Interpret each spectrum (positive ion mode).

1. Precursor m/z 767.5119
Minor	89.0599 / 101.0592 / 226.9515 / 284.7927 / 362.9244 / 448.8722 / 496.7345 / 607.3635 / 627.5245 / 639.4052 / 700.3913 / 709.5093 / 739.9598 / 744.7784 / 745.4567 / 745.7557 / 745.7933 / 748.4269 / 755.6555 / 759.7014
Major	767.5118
Best ion formula, uncertain: C37H76NaO14+. This ion alone may not settle the call. tR 1220 s.

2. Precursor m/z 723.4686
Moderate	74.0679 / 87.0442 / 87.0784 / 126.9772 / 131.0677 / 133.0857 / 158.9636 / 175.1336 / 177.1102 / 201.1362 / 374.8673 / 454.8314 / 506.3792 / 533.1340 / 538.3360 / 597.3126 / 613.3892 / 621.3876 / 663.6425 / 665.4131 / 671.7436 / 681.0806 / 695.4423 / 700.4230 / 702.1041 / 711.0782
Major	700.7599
Low-mass fragments fit 133.0857 C6H13O3+, 87.0442 C4H7O2+. Commonly read as 133.0857 (polyethylene glycol unit), though other structures fit. tR 1236 s.

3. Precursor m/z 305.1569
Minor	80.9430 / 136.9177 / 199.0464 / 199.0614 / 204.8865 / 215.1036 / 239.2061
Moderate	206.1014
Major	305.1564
Not annotated. tR 1209 s.

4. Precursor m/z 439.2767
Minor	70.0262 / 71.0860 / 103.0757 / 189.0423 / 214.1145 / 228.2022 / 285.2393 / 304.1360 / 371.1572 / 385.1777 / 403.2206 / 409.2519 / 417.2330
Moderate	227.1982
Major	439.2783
Low-mass fragments fit 103.0757 C5H11O2+, 71.0860 C5H11+. tR 1231 s.

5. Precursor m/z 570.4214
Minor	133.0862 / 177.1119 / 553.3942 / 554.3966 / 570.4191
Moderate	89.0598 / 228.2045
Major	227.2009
[M+NH4]+ of C28H56O10; probably CCCCCCCCCCCC(=O)OCCOCCOCCOCCOCCOCCOCCOCCO or a near isomer. (p = 0.76). tR 1222 s.
Ranked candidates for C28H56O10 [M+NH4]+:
CCCCCCCCCCCC(=O)OCCOCCOCCOCCOCCOCCOCCOCCO (0.76)
other (0.24)
Annotated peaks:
89.0598 C4H9O2+
133.0862 C6H13O3+
227.2009 C14H27O2+
570.4191 precursor

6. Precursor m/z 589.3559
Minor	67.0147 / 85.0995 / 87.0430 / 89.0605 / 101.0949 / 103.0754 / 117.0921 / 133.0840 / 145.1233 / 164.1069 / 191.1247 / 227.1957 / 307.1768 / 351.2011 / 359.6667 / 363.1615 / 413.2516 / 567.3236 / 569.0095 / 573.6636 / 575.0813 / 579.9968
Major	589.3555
Low-mass fragments fit 164.1069 C10H14NO+, 103.0754 C5H11O2+, 87.0430 C4H7O2+. tR 1217 s.

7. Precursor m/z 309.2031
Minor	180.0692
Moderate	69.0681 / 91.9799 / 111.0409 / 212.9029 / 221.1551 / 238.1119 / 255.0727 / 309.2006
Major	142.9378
Best ion formula, uncertain: C16H30NaO4+. Much of the strong signal is not assigned to this ion. tR 1217 s.

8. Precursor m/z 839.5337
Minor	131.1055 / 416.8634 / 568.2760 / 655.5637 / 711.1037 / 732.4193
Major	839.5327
Best ion formula, uncertain: C40H80NaO16+. This ion alone may not settle the call. tR 1227 s.

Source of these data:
Organism or sample type: Homo sapiens
MS platform: 6540 Q-TOF LC/MS
Treatment: unstimulated control
Material: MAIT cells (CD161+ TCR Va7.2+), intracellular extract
Time: 16 h
Dataset: Metabolomics Workbench ST001653 - GNPS Mucosal-Associated-Invariant-T (MAIT) cells stimulated with IL-12/IL-12, anti-CD3/CD28 or both for 16 hours
